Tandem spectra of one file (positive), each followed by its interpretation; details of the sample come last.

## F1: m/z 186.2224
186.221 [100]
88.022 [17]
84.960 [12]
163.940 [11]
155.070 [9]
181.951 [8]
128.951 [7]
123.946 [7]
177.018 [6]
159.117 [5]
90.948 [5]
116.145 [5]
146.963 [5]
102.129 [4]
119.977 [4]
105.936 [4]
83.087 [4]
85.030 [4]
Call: Composition C12H28N+; not identified further. Possibly formed in the source. It comes off at 5.0 min.

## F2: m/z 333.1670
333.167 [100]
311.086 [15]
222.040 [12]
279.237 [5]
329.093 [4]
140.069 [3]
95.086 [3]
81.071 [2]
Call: Ion formula probably C17H26NaO5+. Another ion of the same compound would help confirm this. It comes off at 5.0 min.

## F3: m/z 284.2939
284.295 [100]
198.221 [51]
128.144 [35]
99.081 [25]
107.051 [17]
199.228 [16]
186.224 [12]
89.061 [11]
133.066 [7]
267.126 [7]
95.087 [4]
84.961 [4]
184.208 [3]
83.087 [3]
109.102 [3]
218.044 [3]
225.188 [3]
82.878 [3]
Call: C18H38NO+; most likely C18H37NO as [M+H]+. No structure assigned. Confidence 0.86. It comes off at 5.0 min.
Assigned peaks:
  83.087 C6H11+
  95.087 C7H11+ (C11H27NO lost)
  99.081 C6H11O+ (C12H27N lost)
  109.102 C8H13+ (C10H25NO lost)
  128.144 C8H18N+ (C10H20O lost)
  184.208 C12H26N+ (C6H12O lost)
  186.224 C12H28N+ (C6H10O lost)
  198.221 C13H28N+ (C5H10O lost)
  284.295 C18H38NO+ precursor

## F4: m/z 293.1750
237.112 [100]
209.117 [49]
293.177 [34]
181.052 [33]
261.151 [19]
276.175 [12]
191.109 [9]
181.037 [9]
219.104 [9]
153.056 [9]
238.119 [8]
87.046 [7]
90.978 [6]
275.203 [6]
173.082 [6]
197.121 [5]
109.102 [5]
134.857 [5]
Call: Ion formula probably C17H25O4+. Confidence 0.62. It comes off at 5.0 min.
Assigned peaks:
  87.046 C4H7O2+
  109.102 C8H13+ (C9H12O4 lost)
  153.056 C8H9O3+ (C9H16O lost)
  173.082 C8H13O4+ (C9H12 lost)
  191.109 C12H15O2+ (C5H10O2 lost)
  209.117 C12H17O3+ (C5H8O lost)
  219.104 C13H15O3+ (C4H10O lost)
  237.112 C13H17O4+ (C4H8 lost)
  261.151 C16H21O3+ (CH4O lost)
  293.177 C17H25O4+ precursor

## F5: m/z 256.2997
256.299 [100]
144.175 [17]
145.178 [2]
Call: Composition C17H38N+; not identified further. Class: Organonitrogen compounds. Confidence 1.00. It comes off at 5.1 min.
Assigned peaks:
  144.175 C9H22N+ (C8H16 lost)
  256.299 C17H38N+ precursor

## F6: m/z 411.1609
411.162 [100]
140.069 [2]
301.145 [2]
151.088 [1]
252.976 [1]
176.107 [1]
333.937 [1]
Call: Composition C18H28NaO9+; not identified further. Another ion of the same compound would help confirm this. It comes off at 5.1 min.

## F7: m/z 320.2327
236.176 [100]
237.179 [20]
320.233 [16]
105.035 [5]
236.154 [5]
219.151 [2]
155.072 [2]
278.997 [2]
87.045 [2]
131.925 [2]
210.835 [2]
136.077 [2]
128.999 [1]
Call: Tentative formulas, best first: C18H30N3O2+, score 0.48. It comes off at 5.1 min.

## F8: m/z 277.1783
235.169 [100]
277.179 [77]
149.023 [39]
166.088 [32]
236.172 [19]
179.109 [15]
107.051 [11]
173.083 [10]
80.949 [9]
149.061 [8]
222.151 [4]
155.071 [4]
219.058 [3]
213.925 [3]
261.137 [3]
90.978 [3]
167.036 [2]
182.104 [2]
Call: Ion formula probably C17H25O3+. Confidence 0.81. It comes off at 5.1 min.
Assigned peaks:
  107.051 C7H7O+ (C10H18O2 lost)
  149.023 C8H5O3+ (C9H20 lost)
  149.061 C9H9O2+ (C8H16O lost)
  179.109 C11H15O2+ (C6H10O lost)
  235.169 C15H23O2+ (C2H2O lost)
  277.179 C17H25O3+ precursor

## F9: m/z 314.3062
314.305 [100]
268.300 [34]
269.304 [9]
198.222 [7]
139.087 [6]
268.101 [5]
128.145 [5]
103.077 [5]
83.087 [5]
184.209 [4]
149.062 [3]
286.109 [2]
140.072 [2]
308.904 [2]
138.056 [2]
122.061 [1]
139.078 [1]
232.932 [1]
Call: Ion formula probably C19H40NO2+. A better scan would help confirm this. Confidence 0.60. It comes off at 5.2 min.
Assigned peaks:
  83.087 C6H11+
  103.077 C5H11O2+
  128.145 C8H18N+ (C11H22O2 lost)
  198.222 C13H28N+ (C6H12O2 lost)
  268.300 C18H38N+ (CH2O2 lost)
  314.305 C19H40NO2+ precursor

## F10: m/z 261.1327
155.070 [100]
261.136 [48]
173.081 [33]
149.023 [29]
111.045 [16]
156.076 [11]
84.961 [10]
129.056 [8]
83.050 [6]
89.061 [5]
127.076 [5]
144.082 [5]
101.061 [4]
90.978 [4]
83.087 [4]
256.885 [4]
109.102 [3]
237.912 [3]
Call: Likely magnesium adduct ion: MgC12H19N3O2+. Confidence 0.65. It comes off at 5.2 min.

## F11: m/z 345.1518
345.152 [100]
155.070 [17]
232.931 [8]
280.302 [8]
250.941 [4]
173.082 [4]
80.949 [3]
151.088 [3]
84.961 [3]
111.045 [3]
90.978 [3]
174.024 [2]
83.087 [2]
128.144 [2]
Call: Composition C14H26NaO8+; not identified further. Another ion of the same compound would help confirm this. It comes off at 5.2 min.

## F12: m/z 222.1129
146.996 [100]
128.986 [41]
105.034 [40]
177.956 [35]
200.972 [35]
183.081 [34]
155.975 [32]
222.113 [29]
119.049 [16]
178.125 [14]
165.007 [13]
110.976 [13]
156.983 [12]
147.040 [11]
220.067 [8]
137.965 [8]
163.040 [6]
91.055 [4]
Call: Ion formula probably C12H16NO3+. Some main peaks are unassigned, so the spectrum may be mixed. It comes off at 5.3 min.

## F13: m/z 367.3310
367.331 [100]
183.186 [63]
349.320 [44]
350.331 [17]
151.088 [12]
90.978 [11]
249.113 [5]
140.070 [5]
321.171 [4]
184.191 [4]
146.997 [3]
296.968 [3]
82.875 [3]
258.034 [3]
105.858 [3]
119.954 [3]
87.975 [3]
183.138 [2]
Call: [M+H]+ of C22H42N2O2; best candidate, uncertain: 1,13-diazacyclotetracosane-2,14-dione, O=C1CCCCCCCCCCNC(=O)CCCCCCCCCCN1. Confidence 0.53. It comes off at 5.3 min.
Ranked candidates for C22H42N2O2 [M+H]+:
  0.53 1,13-diazacyclotetracosane-2,14-dione, O=C1CCCCCCCCCCNC(=O)CCCCCCCCCCN1
  0.47 something else
Assigned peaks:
  151.088 C8H11N2O+
  183.186 C11H23N2+ (C11H20O2 lost)
  349.320 C22H41N2O+ (H2O lost)
  367.331 C22H43N2O2+ precursor

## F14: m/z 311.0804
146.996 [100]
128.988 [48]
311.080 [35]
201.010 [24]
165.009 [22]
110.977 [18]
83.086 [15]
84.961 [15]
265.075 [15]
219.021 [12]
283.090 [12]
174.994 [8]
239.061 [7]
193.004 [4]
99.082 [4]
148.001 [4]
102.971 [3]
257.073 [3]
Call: Tentative formulas, best first: C12H15N4O4S+, score 0.44; C11H21O6P2+, score 0.21. Losses from the precursor: CH2O2 to 265.075. Low-mass fragments fit 83.086 C6H11+. It comes off at 5.3 min.

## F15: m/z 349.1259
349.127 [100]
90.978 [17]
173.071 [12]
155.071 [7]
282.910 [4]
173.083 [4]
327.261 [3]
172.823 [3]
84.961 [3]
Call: Ion formula probably C16H22NaO7+. Another ion of the same compound would help confirm this. Confidence 0.88. It comes off at 5.3 min.
Assigned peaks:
  90.978 C3NaO2+
  155.071 C8H11O3+ (C8H11NaO4 lost)
  173.083 C8H13O4+ (C8H9NaO3 lost)
  349.127 C16H22NaO7+ precursor

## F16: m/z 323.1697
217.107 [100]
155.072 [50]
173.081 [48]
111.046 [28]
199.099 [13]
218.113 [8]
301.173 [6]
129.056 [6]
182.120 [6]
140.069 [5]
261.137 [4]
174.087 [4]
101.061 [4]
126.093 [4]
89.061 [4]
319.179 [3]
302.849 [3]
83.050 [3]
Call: Likely bis[2-(2-hydroxyethoxy)ethyl] hexanedioate, O=C(CCCCC(=O)OCCOCCO)OCCOCCO (C14H26O8, [M+H]+). Class: Fatty Acyls. Confidence 0.73. It comes off at 5.3 min.
Ranked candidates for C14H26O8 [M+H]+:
  0.73 bis[2-(2-hydroxyethoxy)ethyl] hexanedioate, O=C(CCCCC(=O)OCCOCCO)OCCOCCO
  0.27 something else
Assigned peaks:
  101.061 C5H9O2+
  111.046 C6H7O2+
  129.056 C6H9O3+ (C8H18O5 lost)
  155.072 C8H11O3+ (C6H16O5 lost)
  173.081 C8H13O4+ (C6H14O4 lost)
  217.107 C10H17O5+ (*C(=O)CCCCC(=O)OCCOCCO)
  261.137 C12H21O6+ (*CCOC(=O)CCCCC(=O)OCCOCCO)

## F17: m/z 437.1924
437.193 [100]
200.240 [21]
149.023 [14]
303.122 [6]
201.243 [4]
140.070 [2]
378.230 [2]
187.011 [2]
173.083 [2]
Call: Ion formula probably C24H30NaO6+. A better scan would help confirm this. It comes off at 5.3 min.

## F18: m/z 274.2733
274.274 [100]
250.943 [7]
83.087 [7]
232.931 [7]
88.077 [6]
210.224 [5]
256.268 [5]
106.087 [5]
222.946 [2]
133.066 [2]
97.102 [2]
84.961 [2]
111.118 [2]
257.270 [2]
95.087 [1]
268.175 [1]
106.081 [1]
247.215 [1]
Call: Ion formula probably C16H36NO2+. A better scan would help confirm this. It comes off at 5.3 min.

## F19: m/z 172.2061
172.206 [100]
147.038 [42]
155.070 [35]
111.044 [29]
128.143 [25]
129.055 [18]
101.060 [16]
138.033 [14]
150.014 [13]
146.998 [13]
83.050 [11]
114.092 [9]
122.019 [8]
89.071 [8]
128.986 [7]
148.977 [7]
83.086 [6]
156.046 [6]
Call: Ion formula probably C11H26N+. The call may need more than this one scan. Some main peaks are unassigned, so the spectrum may be mixed. It comes off at 5.3 min.

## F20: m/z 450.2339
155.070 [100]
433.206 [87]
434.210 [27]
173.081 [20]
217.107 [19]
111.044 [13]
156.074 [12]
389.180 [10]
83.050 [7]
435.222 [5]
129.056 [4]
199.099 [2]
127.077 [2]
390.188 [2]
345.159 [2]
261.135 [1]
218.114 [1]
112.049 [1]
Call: Likely 1,4,7,14,17,20-hexaoxacyclohexacosane-8,13,21,26-tetrone, O=C1CCCCC(=O)OCCOCCOC(=O)CCCCC(=O)OCCOCCO1 (C20H32O10, [M+NH4]+). Class: Carboxylic acids and derivatives. Confidence 0.74. It comes off at 5.3 min.
Ranked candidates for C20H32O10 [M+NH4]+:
  0.74 1,4,7,14,17,20-hexaoxacyclohexacosane-8,13,21,26-tetrone, O=C1CCCCC(=O)OCCOCCOC(=O)CCCCC(=O)OCCOCCO1
  0.26 something else
Assigned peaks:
  83.050 C5H7O+
  111.044 C6H7O2+
  129.056 C6H9O3+
  155.070 C8H11O3+
  173.081 C8H13O4+
  217.107 C10H17O5+
  389.180 C18H29O9+ (C2H7NO lost)
  433.206 C20H33O10+ (NH3 lost)

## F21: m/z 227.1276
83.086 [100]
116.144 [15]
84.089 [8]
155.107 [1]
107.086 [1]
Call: Ion formula probably C12H19O4+. Possibly formed in the source. Confidence 0.62. It comes off at 5.3 min.
Assigned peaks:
  83.086 C6H11+ (C6H8O4 lost)

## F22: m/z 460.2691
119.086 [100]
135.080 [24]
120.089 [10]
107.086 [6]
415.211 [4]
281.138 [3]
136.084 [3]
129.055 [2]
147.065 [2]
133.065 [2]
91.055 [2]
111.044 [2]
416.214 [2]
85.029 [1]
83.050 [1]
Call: Ion formula probably C26H38NO6+. A better scan would help confirm this. Confidence 0.75. It comes off at 5.3 min.
Assigned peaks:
  107.086 C8H11+
  119.086 C9H11+
  135.080 C9H11O+
  415.211 C24H31O6+ (C2H7N lost)

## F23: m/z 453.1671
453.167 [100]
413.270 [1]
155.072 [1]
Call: Ion formula probably C24H30KO6+. Another ion of the same compound would help confirm this. It comes off at 5.3 min.

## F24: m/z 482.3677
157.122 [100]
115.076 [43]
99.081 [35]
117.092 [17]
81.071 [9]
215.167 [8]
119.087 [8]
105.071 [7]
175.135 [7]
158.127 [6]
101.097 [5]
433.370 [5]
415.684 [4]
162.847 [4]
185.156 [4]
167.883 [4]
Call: C24H52NO8+; most likely C24H48O8 as [M+NH4]+. No structure assigned. Class: Organooxygen compounds. Confidence 0.86. It comes off at 5.3 min.
Ranked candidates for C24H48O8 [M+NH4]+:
  0.18 C=CCOCC(C)OCC(C)OCC(C)OCC(C)OCC(C)OCC(C)OCC(C)O (in silico)
  0.03 C=CCOC(C)COC(C)COC(C)COC(C)COC(C)COC(C)COC(C)CO (in silico)
  0.79 something else
Assigned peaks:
  81.071 C6H9+
  99.081 C6H11O+
  101.097 C6H13O+
  105.071 C8H9+
  115.076 C6H11O2+
  117.092 C6H13O2+
  119.087 C9H11+
  157.122 C9H17O2+
  175.135 C9H19O3+
  185.156 C11H21O2+
  215.167 C12H23O3+

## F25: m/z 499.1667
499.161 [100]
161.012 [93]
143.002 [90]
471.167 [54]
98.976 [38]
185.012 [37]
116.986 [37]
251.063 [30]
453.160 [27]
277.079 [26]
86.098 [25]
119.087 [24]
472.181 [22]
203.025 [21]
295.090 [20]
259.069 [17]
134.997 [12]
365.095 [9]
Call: Losses from the precursor: CH2O2 to 453.160. Low-mass fragments fit 86.098 C5H12N+. Commonly read as 86.098 (leucine or isoleucine immonium), though other structures fit. It comes off at 5.4 min.

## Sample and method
Organism: Homo sapiens
Instrument: Q Exactive
Study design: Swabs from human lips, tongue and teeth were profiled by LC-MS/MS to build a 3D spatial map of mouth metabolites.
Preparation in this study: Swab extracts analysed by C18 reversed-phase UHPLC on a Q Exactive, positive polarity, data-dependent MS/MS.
Material: mouth swab
Method: C18 RP-UHPLC, Q Exactive, positive mode
Dataset: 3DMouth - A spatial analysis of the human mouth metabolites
